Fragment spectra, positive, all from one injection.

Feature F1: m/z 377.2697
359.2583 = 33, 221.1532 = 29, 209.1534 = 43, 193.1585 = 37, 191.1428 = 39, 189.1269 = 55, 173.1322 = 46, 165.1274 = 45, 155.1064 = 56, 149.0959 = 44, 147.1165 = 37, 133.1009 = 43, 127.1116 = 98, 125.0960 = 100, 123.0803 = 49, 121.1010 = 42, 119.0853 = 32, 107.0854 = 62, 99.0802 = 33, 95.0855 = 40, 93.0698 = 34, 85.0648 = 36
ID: Mass differences fit H2O to 359.2583. Candidate ion formulas, none certain: C23H37O4+, score 0.81. Assuming C23H37O4+: main product ions: 359.2583 C23H35O3+, 221.1532 C14H21O2+, 209.1534 C13H21O2+, 193.1585 C13H21O+, 191.1428 C13H19O+, 189.1269 C13H17O+, 173.1322 C13H17+, 165.1274 C11H17O+, 155.1064 C9H15O2+, 149.0959 C10H13O+, 147.1165 C11H15+, 133.1009 C10H13+, 127.1116 C8H15O+, 123.0803 C8H11O+, 119.0853 C9H11+, 107.0854 C8H11+, 99.0802 C6H11O+, 95.0855 C7H11+, 93.0698 C7H9+, 85.0648 C5H9O+. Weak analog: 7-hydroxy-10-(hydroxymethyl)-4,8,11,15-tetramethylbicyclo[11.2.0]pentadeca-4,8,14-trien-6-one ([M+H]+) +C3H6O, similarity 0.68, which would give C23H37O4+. tR 275 s.

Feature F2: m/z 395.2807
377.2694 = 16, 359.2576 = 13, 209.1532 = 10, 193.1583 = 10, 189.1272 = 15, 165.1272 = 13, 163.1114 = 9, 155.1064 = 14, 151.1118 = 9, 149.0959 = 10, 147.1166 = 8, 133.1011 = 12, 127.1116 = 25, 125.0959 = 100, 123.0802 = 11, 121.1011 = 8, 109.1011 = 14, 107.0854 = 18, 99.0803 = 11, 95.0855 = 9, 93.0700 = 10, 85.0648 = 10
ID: Mass differences fit H2O to 377.2694. By mass alone: 165.1272 C11H17O+, 163.1114 C11H15O+, 155.1064 C9H15O2+, 151.1118 C10H15O+, 149.0959 C10H13O+, 147.1166 C11H15+, 133.1011 C10H13+, 127.1116 C8H15O+, 123.0802 C8H11O+, 109.1011 C8H13+, 107.0854 C8H11+, 99.0803 C6H11O+, 95.0855 C7H11+, 93.0700 C7H9+, 85.0648 C5H9O+. tR 276 s.

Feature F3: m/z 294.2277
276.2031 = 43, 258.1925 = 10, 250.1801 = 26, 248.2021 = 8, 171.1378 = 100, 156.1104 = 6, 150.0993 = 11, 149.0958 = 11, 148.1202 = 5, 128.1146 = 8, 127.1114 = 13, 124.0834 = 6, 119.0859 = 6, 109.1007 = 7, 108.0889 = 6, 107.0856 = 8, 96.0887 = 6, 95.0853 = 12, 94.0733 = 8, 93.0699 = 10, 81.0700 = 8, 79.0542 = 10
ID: By mass alone: 93.0699 C7H9+, 81.0700 C6H9+, 79.0542 C6H7+. tR 278 s.

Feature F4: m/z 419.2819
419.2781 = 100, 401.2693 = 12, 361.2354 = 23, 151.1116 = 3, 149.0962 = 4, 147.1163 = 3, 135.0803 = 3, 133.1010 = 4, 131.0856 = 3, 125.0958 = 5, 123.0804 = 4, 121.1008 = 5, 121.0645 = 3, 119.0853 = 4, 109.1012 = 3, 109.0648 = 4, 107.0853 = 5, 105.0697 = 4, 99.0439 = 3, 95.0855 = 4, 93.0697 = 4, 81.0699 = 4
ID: By mass alone: 151.1116 C10H15O+, 149.0962 C10H13O+, 147.1163 C11H15+, 133.1010 C10H13+, 131.0856 C10H11+, 123.0804 C8H11O+, 121.0645 C8H9O+, 119.0853 C9H11+, 109.1012 C8H13+, 109.0648 C7H9O+, 107.0853 C8H11+, 105.0697 C8H9+, 99.0439 C5H7O2+, 95.0855 C7H11+, 93.0697 C7H9+, 81.0699 C6H9+. tR 278 s.

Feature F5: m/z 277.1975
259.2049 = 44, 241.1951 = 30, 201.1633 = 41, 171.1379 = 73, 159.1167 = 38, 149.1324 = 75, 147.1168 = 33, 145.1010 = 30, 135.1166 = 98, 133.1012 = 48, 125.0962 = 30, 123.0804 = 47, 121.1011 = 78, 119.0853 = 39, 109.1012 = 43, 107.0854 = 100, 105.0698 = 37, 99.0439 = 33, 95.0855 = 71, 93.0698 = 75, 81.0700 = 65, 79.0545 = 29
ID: By mass alone: 159.1167 C12H15+, 149.1324 C11H17+, 147.1168 C11H15+, 145.1010 C11H13+, 135.1166 C10H15+, 133.1012 C10H13+, 119.0853 C9H11+, 109.1012 C8H13+, 107.0854 C8H11+, 105.0698 C8H9+, 95.0855 C7H11+, 93.0698 C7H9+, 81.0700 C6H9+, 79.0545 C6H7+. tR 279 s.

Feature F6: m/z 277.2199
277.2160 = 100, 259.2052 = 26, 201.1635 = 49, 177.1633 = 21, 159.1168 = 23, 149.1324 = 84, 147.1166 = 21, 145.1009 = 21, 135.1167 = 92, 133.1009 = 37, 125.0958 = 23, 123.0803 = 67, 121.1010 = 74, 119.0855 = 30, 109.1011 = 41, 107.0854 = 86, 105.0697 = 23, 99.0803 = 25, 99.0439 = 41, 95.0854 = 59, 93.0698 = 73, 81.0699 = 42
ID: No annotation. tR 280 s.

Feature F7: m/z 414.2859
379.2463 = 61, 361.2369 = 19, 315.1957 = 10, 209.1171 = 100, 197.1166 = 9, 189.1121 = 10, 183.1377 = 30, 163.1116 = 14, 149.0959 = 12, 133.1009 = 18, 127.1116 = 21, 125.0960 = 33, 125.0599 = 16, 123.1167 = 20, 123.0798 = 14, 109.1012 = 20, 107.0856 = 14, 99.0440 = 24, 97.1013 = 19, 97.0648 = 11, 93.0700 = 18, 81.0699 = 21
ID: C22H40NO6+; most likely C22H36O6 as [M+NH4]+. No structure assigned. This scan alone may not settle the call. Confidence 0.73. tR 280 s.
Annotated peaks: 379.2463 C22H35O5+ (loss of H2O + NH3); 361.2369 C22H33O4+ (loss of 2 H2O + NH3); 315.1957 C20H27O3+ (loss of C2H13NO3); 209.1171 C12H17O3+; 197.1166 C11H17O3+; 189.1121 C9H17O4+; 183.1377 C11H19O2+; 163.1116 C11H15O+; 149.0959 C10H13O+; 133.1009 C10H13+; 127.1116 C8H15O+; 125.0599 C7H9O2+; 123.1167 C9H15+; 123.0798 C8H11O+; 109.1012 C8H13+; 107.0856 C8H11+; 99.0440 C5H7O2+; 97.1013 C7H13+; 97.0648 C6H9O+; 93.0700 C7H9+; 81.0699 C6H9+

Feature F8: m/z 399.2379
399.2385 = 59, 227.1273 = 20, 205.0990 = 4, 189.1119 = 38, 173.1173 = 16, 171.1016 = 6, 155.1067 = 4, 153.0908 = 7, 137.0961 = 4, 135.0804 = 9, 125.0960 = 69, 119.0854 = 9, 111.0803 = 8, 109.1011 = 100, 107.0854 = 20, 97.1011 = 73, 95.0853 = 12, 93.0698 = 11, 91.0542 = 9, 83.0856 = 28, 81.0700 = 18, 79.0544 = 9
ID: C21H35O7+; most likely C21H34O7 as [M+H]+. No structure assigned. Confidence 0.74. tR 281 s.
Annotated peaks: 399.2385 C21H35O7+ precursor; 227.1273 C12H19O4+; 189.1119 C9H17O4+; 173.1173 C9H17O3+; 171.1016 C9H15O3+; 155.1067 C9H15O2+; 153.0908 C9H13O2+; 137.0961 C9H13O+; 119.0854 C9H11+; 111.0803 C7H11O+; 109.1011 C8H13+; 107.0854 C8H11+; 97.1011 C7H13+; 95.0853 C7H11+; 93.0698 C7H9+; 91.0542 C7H7+; 83.0856 C6H11+; 81.0700 C6H9+; 79.0544 C6H7+

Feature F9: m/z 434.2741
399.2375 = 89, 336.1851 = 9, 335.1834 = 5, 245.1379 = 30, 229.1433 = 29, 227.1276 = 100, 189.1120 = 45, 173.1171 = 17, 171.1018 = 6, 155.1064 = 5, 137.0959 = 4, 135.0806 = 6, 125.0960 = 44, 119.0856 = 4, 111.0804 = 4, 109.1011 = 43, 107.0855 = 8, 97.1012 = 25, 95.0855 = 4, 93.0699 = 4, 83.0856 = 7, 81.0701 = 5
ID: C21H40NO8+; most likely C21H36O8 as [M+NH4]+. No structure assigned. Confidence 0.98. tR 281 s.
Annotated peaks: 399.2375 C21H35O7+ (loss of H2O + NH3); 335.1834 C19H27O5+ (loss of C2H13NO3); 245.1379 C12H21O5+; 229.1433 C12H21O4+; 227.1276 C12H19O4+; 189.1120 C9H17O4+; 173.1171 C9H17O3+; 171.1018 C9H15O3+; 155.1064 C9H15O2+; 111.0804 C7H11O+; 109.1011 C8H13+; 107.0855 C8H11+; 97.1012 C7H13+; 93.0699 C7H9+; 83.0856 C6H11+; 81.0701 C6H9+

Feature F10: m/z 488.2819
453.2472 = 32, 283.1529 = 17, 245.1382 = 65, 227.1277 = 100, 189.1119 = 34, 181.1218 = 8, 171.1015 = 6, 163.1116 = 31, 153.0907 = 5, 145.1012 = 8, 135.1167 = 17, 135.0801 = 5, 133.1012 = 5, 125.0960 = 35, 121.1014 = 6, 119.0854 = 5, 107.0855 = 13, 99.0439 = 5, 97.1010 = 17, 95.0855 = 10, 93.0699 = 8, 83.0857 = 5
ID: By mass alone: 171.1015 C9H15O3+, 163.1116 C11H15O+, 145.1012 C11H13+, 135.1167 C10H15+, 107.0855 C8H11+, 97.1010 C7H13+, 95.0855 C7H11+, 93.0699 C7H9+, 83.0857 C6H11+. tR 281 s.

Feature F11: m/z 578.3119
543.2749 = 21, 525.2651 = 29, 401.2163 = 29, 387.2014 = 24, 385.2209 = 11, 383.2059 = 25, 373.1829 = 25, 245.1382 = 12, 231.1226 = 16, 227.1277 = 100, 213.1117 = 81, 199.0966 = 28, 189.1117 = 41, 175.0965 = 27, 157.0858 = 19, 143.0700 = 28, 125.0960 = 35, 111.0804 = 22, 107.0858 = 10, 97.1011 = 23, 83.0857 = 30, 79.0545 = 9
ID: Mass differences fit H2O + NH3 to 543.2749. By mass alone: 157.0858 C8H13O3+, 143.0700 C7H11O3+, 111.0804 C7H11O+, 107.0858 C8H11+, 97.1011 C7H13+, 83.0857 C6H11+, 79.0545 C6H7+. tR 282 s.

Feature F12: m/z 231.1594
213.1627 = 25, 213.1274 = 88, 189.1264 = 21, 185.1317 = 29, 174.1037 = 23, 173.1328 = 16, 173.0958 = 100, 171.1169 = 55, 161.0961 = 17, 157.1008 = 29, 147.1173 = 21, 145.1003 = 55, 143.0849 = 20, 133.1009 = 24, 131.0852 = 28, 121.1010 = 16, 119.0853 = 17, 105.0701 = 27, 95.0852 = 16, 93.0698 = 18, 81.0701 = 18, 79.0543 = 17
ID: Best ion formula, uncertain: C12H23O4+. This scan alone may not settle the call. tR 283 s.

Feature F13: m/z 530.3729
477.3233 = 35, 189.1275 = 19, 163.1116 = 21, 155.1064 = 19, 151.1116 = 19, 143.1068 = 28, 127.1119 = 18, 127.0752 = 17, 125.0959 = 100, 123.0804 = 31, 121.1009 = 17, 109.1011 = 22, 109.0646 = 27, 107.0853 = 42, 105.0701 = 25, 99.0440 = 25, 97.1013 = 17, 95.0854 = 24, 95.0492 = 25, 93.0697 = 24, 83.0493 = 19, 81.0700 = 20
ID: By mass alone: 163.1116 C11H15O+, 155.1064 C9H15O2+, 151.1116 C10H15O+, 143.1068 C8H15O2+, 127.1119 C8H15O+, 127.0752 C7H11O2+, 123.0804 C8H11O+, 109.1011 C8H13+, 109.0646 C7H9O+, 107.0853 C8H11+, 105.0701 C8H9+, 99.0440 C5H7O2+, 97.1013 C7H13+, 95.0854 C7H11+, 95.0492 C6H7O+, 93.0697 C7H9+, 83.0493 C5H7O+, 81.0700 C6H9+. tR 286 s.

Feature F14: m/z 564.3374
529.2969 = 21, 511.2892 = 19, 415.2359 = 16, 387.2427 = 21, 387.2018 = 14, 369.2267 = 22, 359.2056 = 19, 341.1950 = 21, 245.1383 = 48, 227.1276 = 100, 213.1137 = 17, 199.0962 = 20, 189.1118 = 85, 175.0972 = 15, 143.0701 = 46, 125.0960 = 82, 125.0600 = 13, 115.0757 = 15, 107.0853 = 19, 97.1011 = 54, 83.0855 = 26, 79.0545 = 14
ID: Best ion formula, uncertain: C27H50NO11+. tR 286 s.
Annotated peaks: 511.2892 C27H43O9+ (loss of 2 H2O + NH3); 415.2359 C24H33NO5+•; 387.2018 C19H31O8+; 369.2267 C20H33O6+; 359.2056 C18H31O7+; 341.1950 C18H29O6+; 245.1383 C12H21O5+; 227.1276 C12H19O4+; 213.1137 C14H15NO+•; 199.0962 C10H15O4+; 189.1118 C9H17O4+; 175.0972 C8H15O4+; 143.0701 C7H11O3+; 125.0600 C7H9O2+; 115.0757 C6H11O2+; 107.0853 C8H11+; 97.1011 C7H13+; 83.0855 C6H11+; 79.0545 C6H7+

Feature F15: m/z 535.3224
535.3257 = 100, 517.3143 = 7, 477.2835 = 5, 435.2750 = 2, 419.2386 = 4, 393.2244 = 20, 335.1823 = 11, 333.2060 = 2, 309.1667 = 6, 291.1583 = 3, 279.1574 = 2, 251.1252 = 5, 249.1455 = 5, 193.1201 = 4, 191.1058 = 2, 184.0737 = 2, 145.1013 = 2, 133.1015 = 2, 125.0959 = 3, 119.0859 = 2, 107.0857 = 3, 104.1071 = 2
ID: Best ion formula, uncertain: C28H48NaO8+. This scan alone may not settle the call. Confidence 0.80. tR 288 s.
Annotated peaks: 535.3257 C28H48NaO8+ precursor; 517.3143 C28H46NaO7+ (loss of H2O); 435.2750 C25H39O6+; 419.2386 C22H36NaO6+; 393.2244 C20H34NaO6+; 335.1823 C17H28NaO5+; 333.2060 C20H29O4+; 309.1667 C15H26NaO5+; 291.1583 C17H23O4+; 279.1574 C14H24NaO4+; 251.1252 C12H20NaO4+; 249.1455 C13H22NaO3+; 193.1201 C10H18NaO2+; 191.1058 C12H15O2+; 184.0737 C9H12O4+•; 145.1013 C11H13+; 133.1015 C10H13+; 119.0859 C9H11+; 107.0857 C8H11+

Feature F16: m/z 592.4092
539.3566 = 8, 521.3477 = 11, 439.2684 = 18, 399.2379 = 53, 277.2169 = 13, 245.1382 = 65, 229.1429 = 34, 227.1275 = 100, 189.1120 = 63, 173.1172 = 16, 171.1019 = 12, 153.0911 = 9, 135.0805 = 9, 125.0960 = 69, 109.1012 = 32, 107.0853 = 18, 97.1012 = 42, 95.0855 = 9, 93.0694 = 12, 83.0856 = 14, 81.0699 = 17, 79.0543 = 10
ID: By mass alone: 173.1172 C9H17O3+, 171.1019 C9H15O3+, 153.0911 C9H13O2+, 109.1012 C8H13+, 107.0853 C8H11+, 97.1012 C7H13+, 95.0855 C7H11+, 93.0694 C7H9+, 83.0856 C6H11+, 81.0699 C6H9+, 79.0543 C6H7+. tR 289 s.

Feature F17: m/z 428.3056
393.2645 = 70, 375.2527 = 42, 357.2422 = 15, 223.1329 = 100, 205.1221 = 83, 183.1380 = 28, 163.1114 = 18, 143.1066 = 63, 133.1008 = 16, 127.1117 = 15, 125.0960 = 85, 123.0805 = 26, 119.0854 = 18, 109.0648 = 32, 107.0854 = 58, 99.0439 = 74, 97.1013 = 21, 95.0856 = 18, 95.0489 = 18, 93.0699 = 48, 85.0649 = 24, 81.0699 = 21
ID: By mass alone: 163.1114 C11H15O+, 143.1066 C8H15O2+, 133.1008 C10H13+, 127.1117 C8H15O+, 123.0805 C8H11O+, 119.0854 C9H11+, 109.0648 C7H9O+, 107.0854 C8H11+, 99.0439 C5H7O2+, 97.1013 C7H13+, 95.0856 C7H11+, 95.0489 C6H7O+, 93.0699 C7H9+, 85.0649 C5H9O+, 81.0699 C6H9+. tR 289 s.

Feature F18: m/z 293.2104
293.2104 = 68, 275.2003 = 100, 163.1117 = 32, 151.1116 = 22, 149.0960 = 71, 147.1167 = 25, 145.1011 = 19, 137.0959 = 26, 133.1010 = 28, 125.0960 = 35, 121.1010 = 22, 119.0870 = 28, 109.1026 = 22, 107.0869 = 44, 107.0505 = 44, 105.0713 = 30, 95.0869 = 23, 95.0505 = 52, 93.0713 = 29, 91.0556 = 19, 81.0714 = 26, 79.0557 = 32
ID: The ion is C18H29O3+. This scan alone may not settle the call. Confidence 0.97. tR 293 s.
Annotated peaks: 293.2104 C18H29O3+ precursor; 275.2003 C18H27O2+ (loss of H2O); 163.1117 C11H15O+; 151.1116 C10H15O+; 149.0960 C10H13O+; 147.1167 C11H15+; 145.1011 C11H13+; 137.0959 C9H13O+; 133.1010 C10H13+

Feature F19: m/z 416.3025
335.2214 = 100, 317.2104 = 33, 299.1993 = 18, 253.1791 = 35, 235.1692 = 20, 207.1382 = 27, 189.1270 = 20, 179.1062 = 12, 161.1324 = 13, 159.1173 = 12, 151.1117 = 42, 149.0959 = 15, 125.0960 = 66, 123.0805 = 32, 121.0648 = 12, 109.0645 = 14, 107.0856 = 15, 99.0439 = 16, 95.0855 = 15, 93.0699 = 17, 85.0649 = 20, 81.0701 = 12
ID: By mass alone: 161.1324 C12H17+, 159.1173 C12H15+, 151.1117 C10H15O+, 149.0959 C10H13O+, 123.0805 C8H11O+, 121.0648 C8H9O+, 109.0645 C7H9O+, 107.0856 C8H11+, 99.0439 C5H7O2+, 95.0855 C7H11+, 93.0699 C7H9+, 85.0649 C5H9O+, 81.0701 C6H9+. tR 293 s.

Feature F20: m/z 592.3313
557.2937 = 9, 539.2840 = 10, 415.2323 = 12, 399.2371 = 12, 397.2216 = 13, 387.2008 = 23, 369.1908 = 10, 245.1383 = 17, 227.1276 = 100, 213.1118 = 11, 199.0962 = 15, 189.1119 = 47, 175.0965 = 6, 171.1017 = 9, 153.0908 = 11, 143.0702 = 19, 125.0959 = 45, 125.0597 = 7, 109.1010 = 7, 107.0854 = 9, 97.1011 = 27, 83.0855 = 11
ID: Best ion formula, uncertain: C28H50NO12+. tR 293 s.
Annotated peaks: 557.2937 C28H45O11+ (loss of H2O + NH3); 539.2840 C28H43O10+ (loss of 2 H2O + NH3); 415.2323 C21H35O8+; 399.2371 C21H35O7+; 397.2216 C21H33O7+; 387.2008 C19H31O8+; 369.1908 C19H29O7+; 245.1383 C12H21O5+; 227.1276 C12H19O4+; 213.1118 C11H17O4+; 199.0962 C10H15O4+; 189.1119 C9H17O4+; 175.0965 C8H15O4+; 171.1017 C9H15O3+; 153.0908 C9H13O2+; 143.0702 C7H11O3+; 125.0597 C7H9O2+; 109.1010 C8H13+; 107.0854 C8H11+; 97.1011 C7H13+; 83.0855 C6H11+

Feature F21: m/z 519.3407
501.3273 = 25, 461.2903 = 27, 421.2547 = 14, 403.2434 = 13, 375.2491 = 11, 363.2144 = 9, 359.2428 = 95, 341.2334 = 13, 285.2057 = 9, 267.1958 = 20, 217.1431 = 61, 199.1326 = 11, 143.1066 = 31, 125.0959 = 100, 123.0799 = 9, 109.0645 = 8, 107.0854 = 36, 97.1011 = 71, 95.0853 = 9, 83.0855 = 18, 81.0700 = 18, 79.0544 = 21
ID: Candidate ion formulas, none certain: C29H47N2O6+, score 0.68. Assuming C29H47N2O6+: fragments: 461.2903 C27H41O6+, 375.2491 C18H35N2O6+, 359.2428 C19H35O6+, 285.2057 C16H29O4+, 267.1958 C16H27O3+, 217.1431 C11H21O4+, 199.1326 C11H19O3+, 143.1066 C8H15O2+, 123.0799 C8H11O+, 109.0645 C7H9O+, 107.0854 C8H11+, 97.1011 C7H13+, 95.0853 C7H11+, 83.0855 C6H11+, 81.0700 C6H9+, 79.0544 C6H7+. tR 293 s.

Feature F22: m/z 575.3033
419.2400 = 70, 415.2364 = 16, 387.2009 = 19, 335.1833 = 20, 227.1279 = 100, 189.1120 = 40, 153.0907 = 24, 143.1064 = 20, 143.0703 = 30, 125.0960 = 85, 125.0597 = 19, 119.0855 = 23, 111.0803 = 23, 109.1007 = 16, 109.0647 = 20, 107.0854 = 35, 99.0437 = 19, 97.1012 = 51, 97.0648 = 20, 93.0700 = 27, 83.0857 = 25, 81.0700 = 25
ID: Best ion formula, uncertain: C28H47O12+. tR 293 s.
Annotated peaks: 387.2009 C19H31O8+; 227.1279 C12H19O4+; 189.1120 C9H17O4+; 153.0907 C9H13O2+; 143.1064 C8H15O2+; 143.0703 C7H11O3+; 125.0597 C7H9O2+; 119.0855 C9H11+; 111.0803 C7H11O+; 109.1007 C8H13+; 109.0647 C7H9O+; 107.0854 C8H11+; 99.0437 C5H7O2+; 97.1012 C7H13+; 97.0648 C6H9O+; 93.0700 C7H9+; 83.0857 C6H11+; 81.0700 C6H9+

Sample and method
Study organism: Homo sapiens
Acquired on: Q Exactive
Study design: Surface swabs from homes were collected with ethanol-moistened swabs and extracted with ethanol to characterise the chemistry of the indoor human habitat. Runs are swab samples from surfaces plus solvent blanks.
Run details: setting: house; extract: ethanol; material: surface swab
Title: Homechem LCMS data
